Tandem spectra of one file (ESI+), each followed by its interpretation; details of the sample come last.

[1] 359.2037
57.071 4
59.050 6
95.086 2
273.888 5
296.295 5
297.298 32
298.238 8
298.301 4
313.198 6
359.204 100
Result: Best ion formula, uncertain: C16H32NaO7+. The call may need more than this one scan. tR 23.7 min.

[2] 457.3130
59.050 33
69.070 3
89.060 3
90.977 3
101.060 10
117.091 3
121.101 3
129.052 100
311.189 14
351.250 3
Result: Ranked ion formulas (unconfirmed): C23H46NaO7+ 0.51. The first would be C23H46O7 as [M+Na]+. Assuming C23H46NaO7+: fragments: 129.052 C4H10NaO3+, 101.060 C5H9O2+, 59.050 C3H7O+. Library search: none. tR 22.9 min.

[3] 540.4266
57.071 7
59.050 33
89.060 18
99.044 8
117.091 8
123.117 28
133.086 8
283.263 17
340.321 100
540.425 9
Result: Composition C31H58NO6+; not identified further. tR 23.2 min.

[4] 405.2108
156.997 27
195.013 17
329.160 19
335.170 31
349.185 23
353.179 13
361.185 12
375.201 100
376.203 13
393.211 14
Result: Neutral losses: CH2O to 375.201. Formula: undetermined. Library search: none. tR 22.9 min.

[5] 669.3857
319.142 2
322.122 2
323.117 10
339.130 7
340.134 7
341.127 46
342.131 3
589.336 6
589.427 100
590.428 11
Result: Best ion formula, uncertain: C35H57O12+. Another ion of the same compound would help confirm this. Much of the strong signal is not assigned to this ion. tR 23.1 min.

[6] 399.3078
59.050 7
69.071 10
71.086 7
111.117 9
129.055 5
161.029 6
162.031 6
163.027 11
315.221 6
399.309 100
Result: Fragments with one fitting formula: 129.055 C6H9O3+, 111.117 C8H15+, 71.086 C5H11+, 69.071 C5H9+, 59.050 C3H7O+. Formula: undetermined. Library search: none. tR 23.1 min.

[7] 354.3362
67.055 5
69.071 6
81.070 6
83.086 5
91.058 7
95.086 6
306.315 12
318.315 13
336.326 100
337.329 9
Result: Composition C22H44NO2+; not identified further. tR 23.4 min.

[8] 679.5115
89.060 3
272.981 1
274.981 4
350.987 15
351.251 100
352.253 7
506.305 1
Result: Best ion formula, uncertain: C38H72NaO8+. tR 23.1 min.

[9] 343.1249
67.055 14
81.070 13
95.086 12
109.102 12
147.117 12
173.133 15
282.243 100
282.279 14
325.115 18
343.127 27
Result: Neutral losses: H2O to 325.115. Fragments with one fitting formula: 147.117 C11H15+, 109.102 C8H13+, 95.086 C7H11+, 81.070 C6H9+, 67.055 C5H7+. Formula: undetermined. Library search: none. tR 23.4 min.

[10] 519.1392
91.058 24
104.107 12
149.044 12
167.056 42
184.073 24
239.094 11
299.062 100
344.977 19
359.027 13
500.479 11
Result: Likely siloxane background ion. Confidence 0.95. tR 23.3 min.

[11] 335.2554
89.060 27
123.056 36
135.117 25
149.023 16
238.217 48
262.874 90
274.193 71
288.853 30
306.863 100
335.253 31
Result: Fragments with one fitting formula: 135.117 C10H15+, 123.056 C6H7N2O+, 89.060 C4H9O2+. Commonly read as 89.060 (polyethylene glycol unit), though other structures fit. Formula: undetermined. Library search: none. tR 23.5 min.

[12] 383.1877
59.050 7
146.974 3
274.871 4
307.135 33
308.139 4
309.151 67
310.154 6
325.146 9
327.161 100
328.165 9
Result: Probably not a sample metabolite as such: iron adduct ion, FeC14H37N3O3S+. Confidence 0.61. tR 23.0 min.

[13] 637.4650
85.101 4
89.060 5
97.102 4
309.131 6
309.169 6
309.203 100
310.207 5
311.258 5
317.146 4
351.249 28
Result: Best ion formula, uncertain: C35H66NaO8+. The call may need more than this one scan. tR 22.9 min.

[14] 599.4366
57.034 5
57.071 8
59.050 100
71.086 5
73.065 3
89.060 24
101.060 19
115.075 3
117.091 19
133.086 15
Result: [M+H]+ of C30H62O11; a weak lead is CC(O)COC(C)COC(C)COC(C)COC(C)COCC(C)OCC(C)OCC(C)OCC(C)OCC(C)O or something close to it. Likely class: Organooxygen compounds. Confidence 0.52. tR 23.2 min.
Possible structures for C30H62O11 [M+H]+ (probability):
PPG (10), CC(O)COC(C)COC(C)COC(C)COC(C)COC(C)COC(C)COC(C)COC(C)COC(C)CO 30%
CC(O)COC(C)COC(C)COC(C)COC(C)COCC(C)OCC(C)OCC(C)OCC(C)OCC(C)O 13%
not listed 57%
Annotated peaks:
133.086 C6H13O3+
117.091 C6H13O2+
101.060 C5H9O2+
89.060 C4H9O2+
71.086 C5H11+
59.050 C3H7O+
57.071 C4H9+
57.034 C3H5O+

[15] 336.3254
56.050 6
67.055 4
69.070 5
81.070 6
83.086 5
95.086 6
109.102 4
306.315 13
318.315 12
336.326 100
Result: Composition C22H42NO+; not identified further. Confidence 0.99. tR 22.9 min.
Annotated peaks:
336.326 precursor
109.102 C8H13+
95.086 C7H11+
83.086 C6H11+
81.070 C6H9+
69.070 C5H9+
67.055 C5H7+
56.050 C3H6N+

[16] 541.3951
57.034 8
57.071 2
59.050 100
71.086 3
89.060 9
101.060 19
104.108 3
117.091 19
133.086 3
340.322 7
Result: Likely PPG (9), CC(O)COC(C)COC(C)COC(C)COC(C)COC(C)COC(C)COC(C)COC(C)CO or a close isomer (C27H56O10, [M+H]+). Likely class: Organooxygen compounds. Confidence 0.90. tR 23.7 min.
Possible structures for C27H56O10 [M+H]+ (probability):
PPG (9), CC(O)COC(C)COC(C)COC(C)COC(C)COC(C)COC(C)COC(C)COC(C)CO 45%
not listed 55%
Annotated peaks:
117.091 C6H13O2+
101.060 C5H9O2+
89.060 C4H9O2+
59.050 C3H7O+
57.034 C3H5O+

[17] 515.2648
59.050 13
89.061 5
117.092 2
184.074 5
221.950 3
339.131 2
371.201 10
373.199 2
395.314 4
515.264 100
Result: Fragments with one fitting formula: 117.092 C6H13O2+. Formula: undetermined. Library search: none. tR 23.5 min.

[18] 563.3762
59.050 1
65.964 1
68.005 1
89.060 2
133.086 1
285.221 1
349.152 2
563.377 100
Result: Composition C27H56NaO10+; not identified further. Likely class: Organooxygen compounds. Another ion of the same compound would help confirm this. Confidence 0.97. tR 23.2 min.
Annotated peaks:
563.377 precursor
133.086 C6H13O3+
89.060 C4H9O2+
59.050 C3H7O+

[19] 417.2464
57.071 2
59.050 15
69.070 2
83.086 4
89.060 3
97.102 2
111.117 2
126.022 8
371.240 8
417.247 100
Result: Fragments with one fitting formula: 111.117 C8H15+, 97.102 C7H13+, 89.060 C4H9O2+, 83.086 C6H11+, 69.070 C5H9+. Commonly read as 89.060 (polyethylene glycol unit), though other structures fit. Formula: undetermined. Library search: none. tR 23.5 min.

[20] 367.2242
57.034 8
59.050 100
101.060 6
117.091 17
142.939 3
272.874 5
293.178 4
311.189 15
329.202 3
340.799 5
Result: Best ion formula, uncertain: C19H36KO4+. Another ion of the same compound would help confirm this. Confidence 0.61. tR 23.1 min.
Annotated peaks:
117.091 C6H13O2+
101.060 C5H9O2+
59.050 C3H7O+
57.034 C3H5O+

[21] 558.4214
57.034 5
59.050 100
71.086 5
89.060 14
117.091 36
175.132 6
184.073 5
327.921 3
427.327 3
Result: [M+NH4]+ of C27H56O10; best candidate, uncertain: PPG (9), CC(O)COC(C)COC(C)COC(C)COC(C)COC(C)COC(C)COC(C)COC(C)CO. Likely class: Organooxygen compounds. Confidence 0.58. tR 23.3 min.
Possible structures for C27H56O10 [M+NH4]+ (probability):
PPG (9), CC(O)COC(C)COC(C)COC(C)COC(C)COC(C)COC(C)COC(C)COC(C)CO 58%
not listed 42%
Annotated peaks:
117.091 C6H13O2+
89.060 C4H9O2+
71.086 C5H11+
59.050 C3H7O+
57.034 C3H5O+

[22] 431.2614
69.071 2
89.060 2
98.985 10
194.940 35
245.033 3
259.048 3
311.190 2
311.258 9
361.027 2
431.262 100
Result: Best ion formula, uncertain: C20H40NaO8+. Another ion of the same compound would help confirm this. tR 23.0 min.

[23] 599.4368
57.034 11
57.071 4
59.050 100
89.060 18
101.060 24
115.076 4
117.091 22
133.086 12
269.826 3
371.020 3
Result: [M+H]+ of C30H62O11; a weak lead is CC(O)COC(C)COC(C)COC(C)COC(C)COCC(C)OCC(C)OCC(C)OCC(C)OCC(C)O or something close to it. Likely class: Organooxygen compounds. Confidence 0.52. tR 23.5 min.
Possible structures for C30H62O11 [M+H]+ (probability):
PPG (10), CC(O)COC(C)COC(C)COC(C)COC(C)COC(C)COC(C)COC(C)COC(C)COC(C)CO 30%
CC(O)COC(C)COC(C)COC(C)COC(C)COCC(C)OCC(C)OCC(C)OCC(C)OCC(C)O 13%
not listed 57%
Annotated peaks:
133.086 C6H13O3+
117.091 C6H13O2+
115.076 C6H11O2+
101.060 C5H9O2+
89.060 C4H9O2+
59.050 C3H7O+
57.034 C3H5O+

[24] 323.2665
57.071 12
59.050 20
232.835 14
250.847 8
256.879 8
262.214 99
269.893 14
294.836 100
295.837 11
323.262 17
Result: Formula: undetermined. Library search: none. tR 23.0 min.

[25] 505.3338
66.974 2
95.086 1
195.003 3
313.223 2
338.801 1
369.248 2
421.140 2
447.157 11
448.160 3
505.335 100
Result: Best ion formula, uncertain: C24H50NaO9+. Another ion of the same compound would help confirm this. tR 22.9 min.

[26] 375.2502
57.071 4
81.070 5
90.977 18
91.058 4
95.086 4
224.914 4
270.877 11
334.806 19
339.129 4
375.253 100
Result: Best ion formula, uncertain: C21H36NaO4+. Another ion of the same compound would help confirm this. tR 23.1 min.

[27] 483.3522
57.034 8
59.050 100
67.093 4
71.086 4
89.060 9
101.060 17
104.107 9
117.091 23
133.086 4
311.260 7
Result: [M+H]+ of C24H50O9; best candidate, uncertain: PPG (8), CC(O)COC(C)COC(C)COC(C)COC(C)COC(C)COC(C)COC(C)CO. Likely class: Organooxygen compounds. Confidence 0.57. tR 22.9 min.
Possible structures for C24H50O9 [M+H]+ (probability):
PPG (8), CC(O)COC(C)COC(C)COC(C)COC(C)COC(C)COC(C)COC(C)CO 57%
not listed 43%
Annotated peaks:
133.086 C6H13O3+
117.091 C6H13O2+
101.060 C5H9O2+
89.060 C4H9O2+
59.050 C3H7O+
57.034 C3H5O+

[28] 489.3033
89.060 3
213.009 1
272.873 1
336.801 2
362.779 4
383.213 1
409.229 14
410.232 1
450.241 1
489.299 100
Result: Fragments with one fitting formula: 89.060 C4H9O2+. Commonly read as 89.060 (polyethylene glycol unit), though other structures fit. Formula: undetermined. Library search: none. tR 23.5 min.

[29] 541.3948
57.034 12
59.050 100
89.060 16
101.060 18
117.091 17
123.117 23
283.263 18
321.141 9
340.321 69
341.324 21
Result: [M+H]+ of C27H56O10; best candidate, uncertain: PPG (9), CC(O)COC(C)COC(C)COC(C)COC(C)COC(C)COC(C)COC(C)COC(C)CO. Likely class: Organooxygen compounds. Confidence 0.62. tR 23.1 min.
Possible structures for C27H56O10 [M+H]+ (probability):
PPG (9), CC(O)COC(C)COC(C)COC(C)COC(C)COC(C)COC(C)COC(C)COC(C)CO 62%
not listed 38%
Annotated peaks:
123.117 C9H15+
117.091 C6H13O2+
101.060 C5H9O2+
89.060 C4H9O2+
59.050 C3H7O+
57.034 C3H5O+

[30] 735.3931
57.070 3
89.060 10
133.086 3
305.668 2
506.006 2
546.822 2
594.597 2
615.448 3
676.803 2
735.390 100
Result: Fragments with one fitting formula: 89.060 C4H9O2+, 57.070 C4H9+. Commonly read as 89.060 (polyethylene glycol unit), though other structures fit. Formula: undetermined. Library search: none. tR 23.4 min.

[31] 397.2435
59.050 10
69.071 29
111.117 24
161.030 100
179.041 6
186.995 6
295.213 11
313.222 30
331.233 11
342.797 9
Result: Fragments with one fitting formula: 111.117 C8H15+, 69.071 C5H9+. Formula: undetermined. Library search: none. tR 23.1 min.

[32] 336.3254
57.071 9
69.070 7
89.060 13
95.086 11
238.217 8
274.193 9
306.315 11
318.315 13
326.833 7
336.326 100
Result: Best ion formula, uncertain: C22H42NO+. Confidence 0.81. tR 23.4 min.
Annotated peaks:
336.326 precursor
238.217 C15H28NO+ (C7H14 lost)
95.086 C7H11+
69.070 C5H9+
57.071 C4H9+

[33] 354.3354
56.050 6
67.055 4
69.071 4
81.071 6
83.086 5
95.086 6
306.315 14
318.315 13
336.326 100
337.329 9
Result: Composition C22H44NO2+; not identified further. tR 23.0 min.

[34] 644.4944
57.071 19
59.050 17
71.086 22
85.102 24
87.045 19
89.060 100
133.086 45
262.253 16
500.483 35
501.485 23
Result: [M+NH4]+ of C32H66O11; a weak lead is CCCCCCCCCCCCOCCOCCOCCOCCOCCOCCOCCOCCOCCOCCO or something close to it. Likely class: Organooxygen compounds. Confidence 0.59. tR 23.5 min.
Possible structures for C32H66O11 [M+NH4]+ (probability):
CCCCCCCCCCCCOCCOCCOCCOCCOCCOCCOCCOCCOCCOCCO 59%
not listed 41%
Annotated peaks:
262.253 C18H32N+
133.086 C6H13O3+
89.060 C4H9O2+
87.045 C4H7O2+
85.102 C6H13+
71.086 C5H11+
59.050 C3H7O+
57.071 C4H9+

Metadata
Species: Vulcanidas insolatus
Acquired on: Q Exactive
Preparation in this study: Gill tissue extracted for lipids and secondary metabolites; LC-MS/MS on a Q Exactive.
Material: gill tissue
Dataset: Bathymodiolus comp
